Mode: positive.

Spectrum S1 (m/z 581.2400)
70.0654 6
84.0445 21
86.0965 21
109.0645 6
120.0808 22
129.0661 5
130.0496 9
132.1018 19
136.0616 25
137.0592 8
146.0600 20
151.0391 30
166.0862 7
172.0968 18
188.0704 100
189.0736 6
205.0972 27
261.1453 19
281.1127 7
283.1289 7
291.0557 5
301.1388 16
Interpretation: Small ions: 172.0968 C8H14NO3+, 132.1018 C6H14NO2+, 130.0496 C5H8NO3+, 129.0661 C5H9N2O2+, 120.0808 C8H10N+, 86.0965 C5H12N+, 84.0445 C4H6NO+, 70.0654 C4H8N+. Often a marker: 120.0808 (phenylalanine immonium), 86.0965 (leucine or isoleucine immonium), 84.0445 (glutamate or glutamine fragment); isomers are possible. Retention time: 1.0 min.

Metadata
Species: Homo sapiens
Instrument: Q Exactive
Study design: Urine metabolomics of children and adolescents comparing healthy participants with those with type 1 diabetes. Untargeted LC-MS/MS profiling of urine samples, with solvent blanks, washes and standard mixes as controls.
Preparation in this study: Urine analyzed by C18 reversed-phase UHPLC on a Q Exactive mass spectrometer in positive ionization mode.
Clinical group: type 1 diabetes
Method: C18 RP-UHPLC positive mode, Q Exactive
Material: urine
Dataset: SEED Grants - - Urine
Keywords: GNPS, Urine, SEED Grants, Metabolomics
